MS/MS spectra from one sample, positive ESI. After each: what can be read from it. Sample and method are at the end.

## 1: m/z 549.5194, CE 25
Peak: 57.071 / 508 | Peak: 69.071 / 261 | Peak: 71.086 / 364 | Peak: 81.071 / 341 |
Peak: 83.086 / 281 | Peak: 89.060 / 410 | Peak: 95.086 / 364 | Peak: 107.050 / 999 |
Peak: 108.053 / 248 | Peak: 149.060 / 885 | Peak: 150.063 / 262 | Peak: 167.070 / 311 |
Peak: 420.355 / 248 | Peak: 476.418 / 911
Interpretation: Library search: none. No formula scored well. Small ions: 107.050 C7H7O+, 95.086 C7H11+, 89.060 C4H9O2+, 83.086 C6H11+, 81.071 C6H9+, 71.086 C5H11+, 69.071 C5H9+.

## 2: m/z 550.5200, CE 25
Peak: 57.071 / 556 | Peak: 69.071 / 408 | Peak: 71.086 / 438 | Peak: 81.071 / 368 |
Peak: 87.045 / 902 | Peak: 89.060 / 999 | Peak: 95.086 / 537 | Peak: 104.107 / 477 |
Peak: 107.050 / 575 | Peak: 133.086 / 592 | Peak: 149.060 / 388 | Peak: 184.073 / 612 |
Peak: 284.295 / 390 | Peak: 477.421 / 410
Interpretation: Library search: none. No formula scored well. Small ions: 107.050 C7H7O+, 104.107 C5H14NO+, 95.086 C7H11+, 89.060 C4H9O2+, 87.045 C4H7O2+, 81.071 C6H9+, 71.086 C5H11+, 69.071 C5H9+.

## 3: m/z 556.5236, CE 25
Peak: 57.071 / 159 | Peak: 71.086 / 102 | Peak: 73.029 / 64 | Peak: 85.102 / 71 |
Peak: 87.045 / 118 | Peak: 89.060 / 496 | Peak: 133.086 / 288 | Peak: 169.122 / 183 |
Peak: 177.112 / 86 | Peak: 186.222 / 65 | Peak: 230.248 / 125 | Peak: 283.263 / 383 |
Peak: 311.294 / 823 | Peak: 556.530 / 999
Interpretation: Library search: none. No formula scored well. Small ions: 89.060 C4H9O2+, 87.045 C4H7O2+, 85.102 C6H13+, 73.029 C3H5O2+, 71.086 C5H11+.

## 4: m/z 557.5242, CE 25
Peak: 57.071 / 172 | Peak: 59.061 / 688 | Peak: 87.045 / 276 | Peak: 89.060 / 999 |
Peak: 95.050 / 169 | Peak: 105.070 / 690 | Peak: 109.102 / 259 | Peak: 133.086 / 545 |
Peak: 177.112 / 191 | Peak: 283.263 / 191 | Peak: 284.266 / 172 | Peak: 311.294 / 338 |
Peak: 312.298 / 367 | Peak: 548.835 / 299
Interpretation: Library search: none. No formula scored well. Small ions: 109.102 C8H13+, 105.070 C8H9+, 95.050 C6H7O+, 89.060 C4H9O2+, 87.045 C4H7O2+, 59.061 C2H7N2+.

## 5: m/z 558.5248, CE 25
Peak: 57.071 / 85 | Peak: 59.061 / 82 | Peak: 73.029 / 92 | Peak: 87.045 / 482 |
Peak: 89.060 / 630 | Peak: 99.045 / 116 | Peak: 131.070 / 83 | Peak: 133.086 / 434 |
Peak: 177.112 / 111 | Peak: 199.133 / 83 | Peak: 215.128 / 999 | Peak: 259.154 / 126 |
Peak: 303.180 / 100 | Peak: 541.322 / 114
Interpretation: Tentative composition C37H68NO2+. The call may need more than this one scan.

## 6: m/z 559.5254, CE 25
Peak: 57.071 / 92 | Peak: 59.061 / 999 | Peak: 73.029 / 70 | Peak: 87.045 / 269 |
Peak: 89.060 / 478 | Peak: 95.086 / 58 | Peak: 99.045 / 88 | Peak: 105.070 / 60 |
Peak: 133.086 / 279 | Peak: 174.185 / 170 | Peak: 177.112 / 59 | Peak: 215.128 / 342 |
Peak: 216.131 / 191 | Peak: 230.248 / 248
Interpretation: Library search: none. No formula scored well. Small ions: 105.070 C8H9+, 99.045 C5H7O2+, 95.086 C7H11+, 89.060 C4H9O2+, 87.045 C4H7O2+, 73.029 C3H5O2+, 59.061 C2H7N2+.

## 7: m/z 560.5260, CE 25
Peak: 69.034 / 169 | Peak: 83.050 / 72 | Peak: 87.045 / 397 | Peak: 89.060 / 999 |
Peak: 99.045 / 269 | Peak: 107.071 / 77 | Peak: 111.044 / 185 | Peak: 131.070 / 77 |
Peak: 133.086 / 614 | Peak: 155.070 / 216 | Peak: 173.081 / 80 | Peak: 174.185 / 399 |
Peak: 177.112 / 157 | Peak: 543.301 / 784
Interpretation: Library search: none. No formula scored well. Small ions: 111.044 C6H7O2+, 107.071 C4H11O3+, 99.045 C5H7O2+, 89.060 C4H9O2+, 87.045 C4H7O2+, 83.050 C5H7O+, 69.034 C4H5O+.

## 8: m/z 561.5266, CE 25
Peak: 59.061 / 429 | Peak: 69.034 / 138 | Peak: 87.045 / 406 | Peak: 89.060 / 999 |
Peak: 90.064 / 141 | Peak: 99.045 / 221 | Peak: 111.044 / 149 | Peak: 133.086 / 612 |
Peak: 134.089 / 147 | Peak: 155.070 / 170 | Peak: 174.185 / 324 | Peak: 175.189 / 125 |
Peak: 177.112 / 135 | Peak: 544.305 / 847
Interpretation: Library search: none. No formula scored well. Small ions: 111.044 C6H7O2+, 99.045 C5H7O2+, 89.060 C4H9O2+, 87.045 C4H7O2+, 69.034 C4H5O+, 59.061 C2H7N2+.

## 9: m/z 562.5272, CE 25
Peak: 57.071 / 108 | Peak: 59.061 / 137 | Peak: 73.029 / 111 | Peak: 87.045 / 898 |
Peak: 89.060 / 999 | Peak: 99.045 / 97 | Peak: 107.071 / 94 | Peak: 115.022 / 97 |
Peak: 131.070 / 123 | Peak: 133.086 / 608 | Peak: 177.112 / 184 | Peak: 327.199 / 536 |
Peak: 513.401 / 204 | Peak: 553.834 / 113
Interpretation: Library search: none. No formula scored well. Small ions: 107.071 C4H11O3+, 99.045 C5H7O2+, 89.060 C4H9O2+, 87.045 C4H7O2+, 73.029 C3H5O2+, 59.061 C2H7N2+.

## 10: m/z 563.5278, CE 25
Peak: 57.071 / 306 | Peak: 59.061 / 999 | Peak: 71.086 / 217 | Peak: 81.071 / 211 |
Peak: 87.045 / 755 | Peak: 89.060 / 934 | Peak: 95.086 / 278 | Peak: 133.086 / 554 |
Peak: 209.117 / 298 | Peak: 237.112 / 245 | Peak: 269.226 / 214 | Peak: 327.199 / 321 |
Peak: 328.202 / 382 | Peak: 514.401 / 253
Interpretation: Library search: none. No formula scored well. Small ions: 95.086 C7H11+, 89.060 C4H9O2+, 87.045 C4H7O2+, 81.071 C6H9+, 71.086 C5H11+, 59.061 C2H7N2+.

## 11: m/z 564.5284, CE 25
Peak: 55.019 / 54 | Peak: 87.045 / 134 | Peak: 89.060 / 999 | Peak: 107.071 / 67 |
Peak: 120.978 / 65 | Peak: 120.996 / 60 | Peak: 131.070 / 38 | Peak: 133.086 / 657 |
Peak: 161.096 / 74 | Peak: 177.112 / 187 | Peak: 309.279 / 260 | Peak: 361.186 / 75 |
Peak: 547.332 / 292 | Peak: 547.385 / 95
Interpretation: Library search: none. No formula scored well. Small ions: 107.071 C4H11O3+, 89.060 C4H9O2+, 87.045 C4H7O2+.

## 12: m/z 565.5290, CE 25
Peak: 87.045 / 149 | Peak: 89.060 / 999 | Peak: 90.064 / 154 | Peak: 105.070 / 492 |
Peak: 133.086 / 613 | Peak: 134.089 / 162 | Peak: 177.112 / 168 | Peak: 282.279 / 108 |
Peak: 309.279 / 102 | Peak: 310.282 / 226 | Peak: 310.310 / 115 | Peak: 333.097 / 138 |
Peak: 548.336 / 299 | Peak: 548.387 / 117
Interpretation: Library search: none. No formula scored well. Small ions: 105.070 C8H9+, 89.060 C4H9O2+, 87.045 C4H7O2+.

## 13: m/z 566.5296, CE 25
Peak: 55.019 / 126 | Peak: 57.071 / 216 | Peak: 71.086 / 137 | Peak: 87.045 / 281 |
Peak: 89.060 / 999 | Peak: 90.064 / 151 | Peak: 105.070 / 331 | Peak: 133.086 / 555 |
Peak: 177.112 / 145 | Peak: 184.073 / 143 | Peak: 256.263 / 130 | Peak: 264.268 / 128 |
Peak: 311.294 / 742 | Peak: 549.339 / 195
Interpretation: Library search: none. No formula scored well. Small ions: 105.070 C8H9+, 89.060 C4H9O2+, 87.045 C4H7O2+, 71.086 C5H11+.

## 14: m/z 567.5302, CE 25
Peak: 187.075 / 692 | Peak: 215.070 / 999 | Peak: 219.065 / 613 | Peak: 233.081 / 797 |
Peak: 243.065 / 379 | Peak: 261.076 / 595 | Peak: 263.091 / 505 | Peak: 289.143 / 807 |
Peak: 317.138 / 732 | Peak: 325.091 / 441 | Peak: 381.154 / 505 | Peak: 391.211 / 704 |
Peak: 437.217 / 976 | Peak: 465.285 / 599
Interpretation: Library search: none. No formula scored well.

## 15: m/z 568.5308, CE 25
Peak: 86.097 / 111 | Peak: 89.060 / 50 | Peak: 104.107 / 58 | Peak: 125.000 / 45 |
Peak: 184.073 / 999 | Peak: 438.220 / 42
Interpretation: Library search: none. No formula scored well. Small ions: 104.107 C5H14NO+, 89.060 C4H9O2+, 86.097 C5H12N+.

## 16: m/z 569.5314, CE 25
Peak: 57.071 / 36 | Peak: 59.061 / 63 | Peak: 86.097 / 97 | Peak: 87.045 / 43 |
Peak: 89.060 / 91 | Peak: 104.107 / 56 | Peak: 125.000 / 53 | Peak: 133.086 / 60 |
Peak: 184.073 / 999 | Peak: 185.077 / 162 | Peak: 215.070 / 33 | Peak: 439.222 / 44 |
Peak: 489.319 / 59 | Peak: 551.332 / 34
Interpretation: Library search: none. No formula scored well. Small ions: 104.107 C5H14NO+, 89.060 C4H9O2+, 86.097 C5H12N+, 59.061 C2H7N2+.

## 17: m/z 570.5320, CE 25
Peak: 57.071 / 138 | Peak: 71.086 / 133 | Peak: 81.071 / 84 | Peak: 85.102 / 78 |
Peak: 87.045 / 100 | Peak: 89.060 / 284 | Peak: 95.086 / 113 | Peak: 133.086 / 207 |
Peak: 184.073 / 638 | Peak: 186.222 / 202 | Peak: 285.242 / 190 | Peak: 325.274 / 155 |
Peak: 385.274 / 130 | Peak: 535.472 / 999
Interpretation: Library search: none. No formula scored well. Small ions: 95.086 C7H11+, 89.060 C4H9O2+, 87.045 C4H7O2+, 85.102 C6H13+, 81.071 C6H9+, 71.086 C5H11+.

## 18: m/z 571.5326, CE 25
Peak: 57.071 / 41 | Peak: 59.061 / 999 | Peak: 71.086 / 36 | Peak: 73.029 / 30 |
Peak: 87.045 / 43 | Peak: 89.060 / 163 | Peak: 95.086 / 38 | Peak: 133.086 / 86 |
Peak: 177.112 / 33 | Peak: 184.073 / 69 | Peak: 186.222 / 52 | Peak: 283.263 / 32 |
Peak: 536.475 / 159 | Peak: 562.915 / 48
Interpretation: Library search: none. No formula scored well. Small ions: 89.060 C4H9O2+, 59.061 C2H7N2+.

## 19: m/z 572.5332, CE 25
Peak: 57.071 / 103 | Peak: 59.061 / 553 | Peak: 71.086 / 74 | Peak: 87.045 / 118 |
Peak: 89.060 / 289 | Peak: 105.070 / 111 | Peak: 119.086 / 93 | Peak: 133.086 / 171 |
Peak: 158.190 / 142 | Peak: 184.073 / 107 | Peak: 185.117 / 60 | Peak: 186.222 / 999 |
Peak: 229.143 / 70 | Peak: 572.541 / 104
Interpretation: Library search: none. No formula scored well. Small ions: 105.070 C8H9+, 89.060 C4H9O2+, 87.045 C4H7O2+, 71.086 C5H11+, 59.061 C2H7N2+.

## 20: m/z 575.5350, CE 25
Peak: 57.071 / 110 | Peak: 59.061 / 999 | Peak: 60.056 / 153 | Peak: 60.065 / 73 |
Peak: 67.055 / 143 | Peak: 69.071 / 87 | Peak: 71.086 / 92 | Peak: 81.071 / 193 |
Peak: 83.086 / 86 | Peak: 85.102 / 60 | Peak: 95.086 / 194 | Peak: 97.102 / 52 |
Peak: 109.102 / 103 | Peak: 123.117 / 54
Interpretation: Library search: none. No formula scored well. Small ions: 109.102 C8H13+, 97.102 C7H13+, 95.086 C7H11+, 85.102 C6H13+, 83.086 C6H11+, 81.071 C6H9+, 71.086 C5H11+, 69.071 C5H9+, 67.055 C5H7+, 59.061 C2H7N2+.

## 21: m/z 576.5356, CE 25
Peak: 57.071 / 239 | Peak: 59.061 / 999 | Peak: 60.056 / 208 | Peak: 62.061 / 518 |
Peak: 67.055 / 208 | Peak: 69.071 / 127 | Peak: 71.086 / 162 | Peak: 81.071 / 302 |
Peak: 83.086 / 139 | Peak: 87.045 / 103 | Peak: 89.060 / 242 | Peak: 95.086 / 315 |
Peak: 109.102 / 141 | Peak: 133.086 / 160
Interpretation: Composition C37H70NO3+; not identified further. This scan alone may not settle the call. Estimated probability 0.91.
Peaks: m/z 109.102 C8H13+; m/z 95.086 C7H11+; m/z 87.045 C4H7O2+; m/z 83.086 C6H11+; m/z 81.071 C6H9+; m/z 71.086 C5H11+; m/z 69.071 C5H9+; m/z 67.055 C5H7+; m/z 57.071 C4H9+

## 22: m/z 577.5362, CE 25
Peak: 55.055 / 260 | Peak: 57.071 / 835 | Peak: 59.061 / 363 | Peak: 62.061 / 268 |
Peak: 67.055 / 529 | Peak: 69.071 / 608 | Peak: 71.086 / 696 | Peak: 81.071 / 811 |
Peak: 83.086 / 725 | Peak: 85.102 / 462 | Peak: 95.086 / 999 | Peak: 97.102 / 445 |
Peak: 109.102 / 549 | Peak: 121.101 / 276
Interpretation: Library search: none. No formula scored well. Small ions: 109.102 C8H13+, 97.102 C7H13+, 95.086 C7H11+, 85.102 C6H13+, 83.086 C6H11+, 81.071 C6H9+, 71.086 C5H11+, 69.071 C5H9+, 67.055 C5H7+, 62.061 C2H8NO+, 59.061 C2H7N2+, 57.071 C4H9+.

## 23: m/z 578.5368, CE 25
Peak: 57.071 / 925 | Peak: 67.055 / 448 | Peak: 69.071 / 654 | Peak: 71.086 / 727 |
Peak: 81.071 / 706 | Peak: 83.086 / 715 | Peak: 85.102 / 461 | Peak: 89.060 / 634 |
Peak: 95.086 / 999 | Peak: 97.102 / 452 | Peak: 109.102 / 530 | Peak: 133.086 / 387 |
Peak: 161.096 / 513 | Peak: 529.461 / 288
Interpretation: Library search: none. No formula scored well. Small ions: 109.102 C8H13+, 97.102 C7H13+, 95.086 C7H11+, 89.060 C4H9O2+, 85.102 C6H13+, 83.086 C6H11+, 81.071 C6H9+, 71.086 C5H11+, 69.071 C5H9+, 67.055 C5H7+.

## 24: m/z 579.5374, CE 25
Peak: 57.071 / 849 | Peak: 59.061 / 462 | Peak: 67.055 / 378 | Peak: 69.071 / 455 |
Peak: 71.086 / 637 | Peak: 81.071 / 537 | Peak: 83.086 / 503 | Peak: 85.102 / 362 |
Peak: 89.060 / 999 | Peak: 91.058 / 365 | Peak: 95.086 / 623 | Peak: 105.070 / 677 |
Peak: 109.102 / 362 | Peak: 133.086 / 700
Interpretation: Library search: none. No formula scored well. Small ions: 109.102 C8H13+, 105.070 C8H9+, 95.086 C7H11+, 89.060 C4H9O2+, 85.102 C6H13+, 83.086 C6H11+, 81.071 C6H9+, 71.086 C5H11+, 69.071 C5H9+, 67.055 C5H7+, 59.061 C2H7N2+, 57.071 C4H9+.

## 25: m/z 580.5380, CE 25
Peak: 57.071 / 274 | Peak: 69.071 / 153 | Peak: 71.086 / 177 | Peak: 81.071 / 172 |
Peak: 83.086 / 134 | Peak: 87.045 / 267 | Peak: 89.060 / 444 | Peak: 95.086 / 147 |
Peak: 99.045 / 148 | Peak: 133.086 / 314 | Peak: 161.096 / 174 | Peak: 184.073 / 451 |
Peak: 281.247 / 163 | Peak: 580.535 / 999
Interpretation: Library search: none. No formula scored well. Small ions: 99.045 C5H7O2+, 95.086 C7H11+, 89.060 C4H9O2+, 87.045 C4H7O2+, 83.086 C6H11+, 81.071 C6H9+, 71.086 C5H11+, 69.071 C5H9+.

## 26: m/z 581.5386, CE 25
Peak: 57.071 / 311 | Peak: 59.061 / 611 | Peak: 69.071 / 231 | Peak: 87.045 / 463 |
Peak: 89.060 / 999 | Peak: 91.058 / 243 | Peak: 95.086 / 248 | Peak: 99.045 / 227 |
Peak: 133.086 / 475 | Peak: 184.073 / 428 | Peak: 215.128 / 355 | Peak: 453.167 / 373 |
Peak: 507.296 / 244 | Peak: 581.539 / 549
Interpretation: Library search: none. No formula scored well. Small ions: 99.045 C5H7O2+, 95.086 C7H11+, 89.060 C4H9O2+, 87.045 C4H7O2+, 69.071 C5H9+, 59.061 C2H7N2+.

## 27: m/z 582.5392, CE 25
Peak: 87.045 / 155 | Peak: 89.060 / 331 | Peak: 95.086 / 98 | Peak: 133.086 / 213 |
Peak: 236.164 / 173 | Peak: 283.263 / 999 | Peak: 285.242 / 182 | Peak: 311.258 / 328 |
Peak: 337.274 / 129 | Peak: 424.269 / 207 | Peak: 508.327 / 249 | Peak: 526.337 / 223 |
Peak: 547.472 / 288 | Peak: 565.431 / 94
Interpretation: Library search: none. No formula scored well. Small ions: 95.086 C7H11+, 89.060 C4H9O2+, 87.045 C4H7O2+.

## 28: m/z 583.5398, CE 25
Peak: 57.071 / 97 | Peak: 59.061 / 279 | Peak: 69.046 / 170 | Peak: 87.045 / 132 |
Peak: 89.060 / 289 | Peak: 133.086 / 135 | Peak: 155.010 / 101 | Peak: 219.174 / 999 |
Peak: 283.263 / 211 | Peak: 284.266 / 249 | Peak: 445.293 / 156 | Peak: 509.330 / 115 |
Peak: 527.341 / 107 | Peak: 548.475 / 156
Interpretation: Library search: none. No formula scored well. Small ions: 89.060 C4H9O2+, 87.045 C4H7O2+, 69.046 C3H5N2+, 59.061 C2H7N2+.

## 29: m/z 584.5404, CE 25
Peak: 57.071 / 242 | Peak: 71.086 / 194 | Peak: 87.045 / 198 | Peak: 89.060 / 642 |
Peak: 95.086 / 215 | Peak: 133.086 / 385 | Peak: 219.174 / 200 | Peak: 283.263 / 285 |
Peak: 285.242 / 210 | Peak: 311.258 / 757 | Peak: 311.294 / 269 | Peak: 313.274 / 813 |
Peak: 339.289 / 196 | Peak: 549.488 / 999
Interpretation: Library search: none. No formula scored well. Small ions: 95.086 C7H11+, 89.060 C4H9O2+, 87.045 C4H7O2+, 71.086 C5H11+.

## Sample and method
Sample origin: Mus musculus
MS platform: Thermo Q Exactive Plus Orbitrap
Preparation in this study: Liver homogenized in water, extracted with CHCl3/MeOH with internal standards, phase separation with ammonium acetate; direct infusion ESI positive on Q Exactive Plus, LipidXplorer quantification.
Time: 12 weeks
Treatment: 50 nm polystyrene nanoplastic
Dose: 100 mg/kg body weight weekly
Material: liver
This injection: chromatography: None (Direct infusion)
Dataset: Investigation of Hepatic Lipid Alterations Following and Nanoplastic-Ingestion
